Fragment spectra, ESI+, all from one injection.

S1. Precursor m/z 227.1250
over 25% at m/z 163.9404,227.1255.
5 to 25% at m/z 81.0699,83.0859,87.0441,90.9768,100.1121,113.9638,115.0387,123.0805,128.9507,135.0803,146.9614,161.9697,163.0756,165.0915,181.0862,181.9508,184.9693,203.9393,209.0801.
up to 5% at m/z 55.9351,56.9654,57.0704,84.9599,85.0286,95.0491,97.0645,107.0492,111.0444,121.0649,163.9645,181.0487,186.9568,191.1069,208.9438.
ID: Ion formula probably C10H20NaO4+. The call may need more than this one scan. Retention time: 1.4 min.

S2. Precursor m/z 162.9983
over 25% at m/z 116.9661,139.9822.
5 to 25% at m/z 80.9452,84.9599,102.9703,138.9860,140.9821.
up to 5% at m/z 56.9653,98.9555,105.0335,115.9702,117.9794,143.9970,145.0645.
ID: Likely inorganic or metal-containing ion. Retention time: 1.3 min.

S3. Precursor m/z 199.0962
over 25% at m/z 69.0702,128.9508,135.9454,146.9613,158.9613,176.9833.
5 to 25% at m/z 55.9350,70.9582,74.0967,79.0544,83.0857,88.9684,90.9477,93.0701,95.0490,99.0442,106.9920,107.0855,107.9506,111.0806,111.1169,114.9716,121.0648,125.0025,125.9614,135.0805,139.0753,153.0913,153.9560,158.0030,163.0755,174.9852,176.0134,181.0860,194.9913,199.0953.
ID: The ion is C10H15O4+. A better scan would help confirm this. Much of the strong signal is not assigned to this ion. Retention time: 1.4 min.

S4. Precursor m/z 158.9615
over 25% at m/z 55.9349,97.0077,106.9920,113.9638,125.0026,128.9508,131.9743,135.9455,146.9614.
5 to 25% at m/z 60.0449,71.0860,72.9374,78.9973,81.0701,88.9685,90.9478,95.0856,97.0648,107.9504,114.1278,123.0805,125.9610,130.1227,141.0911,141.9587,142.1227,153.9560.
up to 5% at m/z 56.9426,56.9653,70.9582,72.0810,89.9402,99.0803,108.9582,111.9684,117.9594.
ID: Likely inorganic or metal-containing ion. Retention time: 1.3 min.

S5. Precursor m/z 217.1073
over 25% at m/z 111.0441 [C6H7O2+],119.0854 [C9H11+ (CH6O5 lost)],155.0705 [C8H11O3+ (C2H6O2 lost)],165.0912,173.0811 [C8H13O4+ (C2H4O lost)],181.0861 [C10H13O3+ (2 H2O lost)],183.1016,194.9436,199.0964 [C10H15O4+ (H2O lost)],217.1070 [precursor].
5 to 25% at m/z 55.0548 [C4H7+],69.0703 [C5H9+],71.0496 [C4H7O+],81.0702 [C6H9+],83.0493 [C5H7O+],89.0599 [C4H9O2+],93.0698 [C7H9+],95.0858 [C7H11+],97.0648 [C6H9O+],99.0443 [C5H7O2+],101.0599 [C5H9O2+],113.0599 [C6H9O2+],123.0808 [C8H11O+ (C2H6O4 lost)],127.0756 [C7H11O2+ (C3H6O3 lost)],129.0546 [C6H9O3+ (C4H8O2 lost)],129.0698,135.0806 [C9H11O+ (CH6O4 lost)],137.0964 [C9H13O+ (CH4O4 lost)],139.0750 [C8H11O2+ (C2H6O3 lost)],142.1226,153.0914 [C9H13O2+ (CH2O2 + H2O lost)],163.0753 [C10H11O2+ (3 H2O lost)],174.0844,176.9330,201.1122.
up to 5% at m/z 193.9473.
ID: [M+H]+ of C10H16O5; best candidate, uncertain: Lactone G (AA-DEG), O=C1CCCCC(=O)OCCOCCO1. A better scan would help confirm this. Retention time: 1.4 min.
Ranked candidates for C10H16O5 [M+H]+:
Lactone G (AA-DEG), O=C1CCCCC(=O)OCCOCCO1 (0.58)
not listed (0.42)

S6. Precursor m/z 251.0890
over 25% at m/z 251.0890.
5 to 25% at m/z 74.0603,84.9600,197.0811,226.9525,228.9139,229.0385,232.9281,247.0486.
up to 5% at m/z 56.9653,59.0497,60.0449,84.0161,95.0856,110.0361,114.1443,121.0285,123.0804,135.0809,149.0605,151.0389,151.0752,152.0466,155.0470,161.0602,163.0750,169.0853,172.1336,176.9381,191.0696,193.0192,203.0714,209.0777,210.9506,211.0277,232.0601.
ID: Losses from the precursor: C2H2O to 209.0777. Small ions: 135.0809 C9H11O+, 95.0856 C7H11+, 74.0603 C3H8NO+, 60.0449 C2H6NO+, 59.0497 C3H7O+. Retention time: 1.4 min.

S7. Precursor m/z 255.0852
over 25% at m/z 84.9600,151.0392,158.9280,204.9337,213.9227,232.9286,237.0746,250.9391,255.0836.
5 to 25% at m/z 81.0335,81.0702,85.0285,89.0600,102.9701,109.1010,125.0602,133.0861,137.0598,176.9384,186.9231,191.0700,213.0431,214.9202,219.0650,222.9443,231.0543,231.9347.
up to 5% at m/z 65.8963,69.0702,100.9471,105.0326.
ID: Losses from the precursor: H2O to 237.0746, 2 H2O to 219.0650. Small ions: 125.0602 C7H9O2+, 109.1010 C8H13+, 89.0600 C4H9O2+, 85.0285 C4H5O2+, 81.0702 C6H9+. Retention time: 1.4 min.

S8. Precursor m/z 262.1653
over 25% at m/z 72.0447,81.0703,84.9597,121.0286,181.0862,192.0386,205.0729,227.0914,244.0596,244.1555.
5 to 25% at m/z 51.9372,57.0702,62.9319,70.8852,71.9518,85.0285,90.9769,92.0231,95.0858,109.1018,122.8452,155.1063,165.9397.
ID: Ion formula probably C12H24NO5+. A better scan would help confirm this. Retention time: 1.4 min.

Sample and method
Acquired on: Q Exactive
Preparation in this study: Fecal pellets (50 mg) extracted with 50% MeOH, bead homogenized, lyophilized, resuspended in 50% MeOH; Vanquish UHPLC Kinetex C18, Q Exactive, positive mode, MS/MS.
Run details: run type: medium control; material: bedding
Title: ONR RatStudy
